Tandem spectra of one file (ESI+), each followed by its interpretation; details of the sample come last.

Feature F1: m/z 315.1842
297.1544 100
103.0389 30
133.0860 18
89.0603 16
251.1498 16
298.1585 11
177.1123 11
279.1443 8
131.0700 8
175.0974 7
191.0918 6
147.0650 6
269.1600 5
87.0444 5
Likely magnesium adduct ion: MgC15H31O3S+. RT = 2.2 min

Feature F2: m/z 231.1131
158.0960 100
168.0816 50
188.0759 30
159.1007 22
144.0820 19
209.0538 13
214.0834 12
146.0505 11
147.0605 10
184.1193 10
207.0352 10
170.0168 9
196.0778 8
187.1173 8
Composition C13H15N2O2+; not identified further. This scan alone may not settle the call. RT = 2.2 min

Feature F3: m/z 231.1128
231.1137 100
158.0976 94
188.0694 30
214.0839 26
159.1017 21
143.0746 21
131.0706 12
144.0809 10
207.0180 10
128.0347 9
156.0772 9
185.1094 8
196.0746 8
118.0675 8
Composition C13H15N2O2+; not identified further. This scan alone may not settle the call. RT = 2.2 min

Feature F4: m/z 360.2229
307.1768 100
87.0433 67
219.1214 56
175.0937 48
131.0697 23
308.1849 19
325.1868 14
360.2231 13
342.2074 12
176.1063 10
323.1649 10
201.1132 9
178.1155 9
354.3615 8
Losses from the precursor: H2O + NH3 to 325.1868. Low-mass fragments fit 87.0433 C4H7O2+. RT = 2.2 min

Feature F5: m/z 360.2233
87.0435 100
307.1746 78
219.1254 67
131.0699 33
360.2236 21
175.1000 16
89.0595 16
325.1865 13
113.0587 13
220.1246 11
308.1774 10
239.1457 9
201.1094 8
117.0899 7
Losses from the precursor: H2O + NH3 to 325.1865. Low-mass fragments fit 89.0595 C4H9O2+, 87.0435 C4H7O2+. RT = 2.2 min

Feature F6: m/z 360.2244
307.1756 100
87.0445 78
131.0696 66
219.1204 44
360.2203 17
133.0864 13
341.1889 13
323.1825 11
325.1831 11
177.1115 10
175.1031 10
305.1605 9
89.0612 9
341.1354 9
Low-mass fragments fit 87.0445 C4H7O2+. RT = 2.2 min

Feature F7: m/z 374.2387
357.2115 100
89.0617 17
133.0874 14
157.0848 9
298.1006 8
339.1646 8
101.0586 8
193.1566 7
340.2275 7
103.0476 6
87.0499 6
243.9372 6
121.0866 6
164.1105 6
Best ion formula, uncertain: C15H36NO9+. This spectrum alone may not be enough to confirm it. RT = 2.2 min.
Annotated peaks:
101.0586: C5H9O2+
121.0866: C5H13O3+
157.0848: C8H13O3+
357.2115: C15H33O9+ (NH3 lost)

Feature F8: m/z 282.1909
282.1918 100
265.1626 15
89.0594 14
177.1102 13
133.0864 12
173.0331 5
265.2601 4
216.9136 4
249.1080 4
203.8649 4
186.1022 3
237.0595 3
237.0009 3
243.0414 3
Best ion formula, uncertain: C12H28NO6+. RT = 2.4 min

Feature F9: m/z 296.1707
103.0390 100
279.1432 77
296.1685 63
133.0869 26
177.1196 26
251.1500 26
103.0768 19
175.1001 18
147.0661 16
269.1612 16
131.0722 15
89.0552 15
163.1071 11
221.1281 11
Best ion formula, uncertain: C12H26NO7+. This spectrum alone may not be enough to confirm it. RT = 2.4 min.
Annotated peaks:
103.0390: C4H7O3+
251.1500: C11H23O6+ (CH3NO lost)
279.1432: C12H23O7+ (NH3 lost)
296.1685: precursor

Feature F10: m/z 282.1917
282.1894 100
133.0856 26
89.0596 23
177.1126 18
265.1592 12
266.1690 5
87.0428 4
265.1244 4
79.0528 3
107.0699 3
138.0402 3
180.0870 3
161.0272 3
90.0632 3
Best ion formula, uncertain: C12H28NO6+. This scan alone may not settle the call. RT = 2.4 min.
Annotated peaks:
87.0428: C4H7O2+
89.0596: C4H9O2+
107.0699: C4H11O3+
138.0402: C3H8NO5+
180.0870: C6H14NO5+
282.1894: precursor

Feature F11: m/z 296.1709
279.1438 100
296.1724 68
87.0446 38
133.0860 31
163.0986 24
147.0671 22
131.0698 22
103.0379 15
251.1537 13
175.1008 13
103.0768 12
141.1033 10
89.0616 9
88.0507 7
Losses from the precursor: NH3 to 279.1438. Candidate ion formulas, none certain: C12H26NO7+ (59% of fragment height). Top candidate: [M+NH4]+ of C12H22O7. Assuming C12H26NO7+: fragment formulas: 279.1438 C12H23O7+, 131.0698 C6H11O3+, 103.0379 C4H7O3+, 87.0446 C4H7O2+. RT = 2.4 min

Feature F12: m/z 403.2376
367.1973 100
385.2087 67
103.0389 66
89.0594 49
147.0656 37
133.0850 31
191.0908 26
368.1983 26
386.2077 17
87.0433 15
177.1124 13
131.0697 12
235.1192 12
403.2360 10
Reads as metal adduct ion. RT = 2.4 min

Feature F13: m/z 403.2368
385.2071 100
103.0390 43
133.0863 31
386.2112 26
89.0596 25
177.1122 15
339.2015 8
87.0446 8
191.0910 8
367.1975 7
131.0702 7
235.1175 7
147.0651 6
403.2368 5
Likely magnesium adduct ion: MgC14H36N4O6Na+. RT = 2.5 min

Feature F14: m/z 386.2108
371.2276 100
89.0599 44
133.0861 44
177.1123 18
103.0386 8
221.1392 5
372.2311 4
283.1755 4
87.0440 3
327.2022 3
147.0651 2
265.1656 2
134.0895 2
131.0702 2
Likely magnesium adduct ion: MgC13H34N2O9+. This scan alone may not settle the call. RT = 2.5 min

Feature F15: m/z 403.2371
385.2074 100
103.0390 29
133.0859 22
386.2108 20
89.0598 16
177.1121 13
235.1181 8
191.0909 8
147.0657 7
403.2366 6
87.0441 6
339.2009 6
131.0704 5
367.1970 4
Likely magnesium adduct ion: MgC14H36N4O6Na+. RT = 2.5 min

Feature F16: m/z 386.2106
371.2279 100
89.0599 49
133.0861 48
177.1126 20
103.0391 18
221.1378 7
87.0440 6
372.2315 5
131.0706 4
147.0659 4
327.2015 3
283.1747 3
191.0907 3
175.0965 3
Likely magnesium adduct ion: MgC13H34N2O9+. RT = 2.5 min

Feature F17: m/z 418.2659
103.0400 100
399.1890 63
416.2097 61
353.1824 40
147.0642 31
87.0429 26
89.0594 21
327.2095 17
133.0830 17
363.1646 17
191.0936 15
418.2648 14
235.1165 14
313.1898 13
Low-mass fragments fit 89.0594 C4H9O2+, 87.0429 C4H7O2+. RT = 2.5 min

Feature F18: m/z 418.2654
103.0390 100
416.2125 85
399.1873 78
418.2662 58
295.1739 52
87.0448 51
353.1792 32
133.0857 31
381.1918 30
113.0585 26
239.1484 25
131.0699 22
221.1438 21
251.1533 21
Low-mass fragments fit 103.0390 C4H7O3+, 87.0448 C4H7O2+. RT = 2.6 min

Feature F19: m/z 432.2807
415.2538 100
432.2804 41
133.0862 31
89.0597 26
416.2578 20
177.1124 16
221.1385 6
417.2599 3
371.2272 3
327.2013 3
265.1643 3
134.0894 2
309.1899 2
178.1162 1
Likely Nonaethylene glycol, OCCOCCOCCOCCOCCOCCOCCOCCOCCO (C18H38O10, [M+NH4]+). RT = 2.6 min.
Annotated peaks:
89.0597: C4H9O2+
221.1385: C10H21O5+
415.2538: C18H39O10+ (NH3 lost)
432.2804: precursor
Chance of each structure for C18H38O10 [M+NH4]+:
Nonaethylene glycol, OCCOCCOCCOCCOCCOCCOCCOCCOCCO (87%)
not listed (13%)

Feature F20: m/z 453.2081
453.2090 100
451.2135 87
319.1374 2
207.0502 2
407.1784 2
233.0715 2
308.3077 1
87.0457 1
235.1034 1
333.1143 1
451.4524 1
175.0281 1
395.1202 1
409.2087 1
Best ion formula, uncertain: C18H38KO10+. This ion alone may not settle the call. RT = 2.6 min

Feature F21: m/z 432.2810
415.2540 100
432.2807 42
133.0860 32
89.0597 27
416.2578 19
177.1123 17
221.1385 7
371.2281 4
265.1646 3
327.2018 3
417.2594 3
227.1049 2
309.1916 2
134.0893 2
Likely Nonaethylene glycol, OCCOCCOCCOCCOCCOCCOCCOCCOCCO (C18H38O10, [M+NH4]+). RT = 2.6 min.
Annotated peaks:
89.0597: C4H9O2+
221.1385: C10H21O5+
415.2540: C18H39O10+ (NH3 lost)
432.2807: precursor
Chance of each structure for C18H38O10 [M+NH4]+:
Nonaethylene glycol, OCCOCCOCCOCCOCCOCCOCCOCCOCCO (87%)
not listed (13%)

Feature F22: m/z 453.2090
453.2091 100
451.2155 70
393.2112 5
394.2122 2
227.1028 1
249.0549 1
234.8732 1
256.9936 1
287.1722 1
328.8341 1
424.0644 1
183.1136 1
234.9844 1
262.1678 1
Composition C18H38KO10+; not identified further. This ion alone may not settle the call. RT = 2.6 min

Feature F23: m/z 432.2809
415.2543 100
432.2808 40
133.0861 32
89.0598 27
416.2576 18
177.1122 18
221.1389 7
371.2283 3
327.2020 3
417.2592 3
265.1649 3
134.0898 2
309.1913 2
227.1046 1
Likely Nonaethylene glycol, OCCOCCOCCOCCOCCOCCOCCOCCOCCO (C18H38O10, [M+NH4]+). Likely class: Organooxygen compounds. RT = 2.6 min.
Annotated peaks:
89.0598: C4H9O2+
221.1389: C10H21O5+
415.2543: C18H39O10+ (NH3 lost)
432.2808: precursor
Chance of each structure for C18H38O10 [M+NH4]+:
Nonaethylene glycol, OCCOCCOCCOCCOCCOCCOCCOCCOCCO (87%)
not listed (13%)

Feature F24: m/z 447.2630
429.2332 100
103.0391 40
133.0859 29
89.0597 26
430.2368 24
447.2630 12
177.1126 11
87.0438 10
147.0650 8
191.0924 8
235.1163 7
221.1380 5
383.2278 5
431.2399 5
Low-mass fragments fit 103.0391 C4H7O3+, 89.0597 C4H9O2+, 87.0438 C4H7O2+. RT = 2.6 min

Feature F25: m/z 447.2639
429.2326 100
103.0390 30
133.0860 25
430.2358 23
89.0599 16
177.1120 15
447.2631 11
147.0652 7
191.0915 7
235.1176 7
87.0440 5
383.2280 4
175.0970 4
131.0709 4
Low-mass fragments fit 103.0390 C4H7O3+, 89.0599 C4H9O2+, 87.0440 C4H7O2+. RT = 2.6 min

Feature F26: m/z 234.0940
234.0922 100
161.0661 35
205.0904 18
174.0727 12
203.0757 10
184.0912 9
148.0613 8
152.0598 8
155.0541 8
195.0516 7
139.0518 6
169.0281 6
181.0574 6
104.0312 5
Losses from the precursor: C2H4O2 to 174.0727. RT = 2.6 min

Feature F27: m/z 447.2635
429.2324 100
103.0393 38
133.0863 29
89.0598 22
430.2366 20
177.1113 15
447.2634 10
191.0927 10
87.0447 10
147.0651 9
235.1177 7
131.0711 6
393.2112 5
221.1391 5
Low-mass fragments fit 103.0393 C4H7O3+, 89.0598 C4H9O2+, 87.0447 C4H7O2+. RT = 2.6 min

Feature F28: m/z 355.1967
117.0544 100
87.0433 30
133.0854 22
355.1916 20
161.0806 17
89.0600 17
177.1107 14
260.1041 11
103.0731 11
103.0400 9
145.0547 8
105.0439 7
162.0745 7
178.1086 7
Best ion formula, uncertain: C15H31O9+. RT = 2.7 min.
Annotated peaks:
87.0433: C4H7O2+
89.0600: C4H9O2+
117.0544: C5H9O3+
161.0806: C7H13O4+
355.1916: precursor
Chance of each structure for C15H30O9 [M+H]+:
O=C(O)CCOCCOCCOCCOCCOCCOCCO (29%)
COC(=O)COCCOCCOCCOCCOCCOCCO (9%)
COCC(=O)OCCOCCOCCOCCOCCOCCO (8%)
not listed (54%)

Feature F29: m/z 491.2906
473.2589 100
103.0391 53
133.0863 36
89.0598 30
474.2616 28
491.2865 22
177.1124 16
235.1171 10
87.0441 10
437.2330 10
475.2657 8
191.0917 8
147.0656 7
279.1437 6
Best ion formula, uncertain: C28H44O5P+. This spectrum alone may not be enough to confirm it. RT = 2.7 min

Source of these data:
Species: Homo sapiens
Instrument: maXis
Preparation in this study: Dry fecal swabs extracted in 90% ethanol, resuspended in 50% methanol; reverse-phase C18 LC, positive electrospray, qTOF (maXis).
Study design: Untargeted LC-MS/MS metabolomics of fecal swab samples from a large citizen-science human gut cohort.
Material: feces
Extract: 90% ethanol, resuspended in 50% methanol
Data set: AmericanGut3K dataset
Tags: Fecal
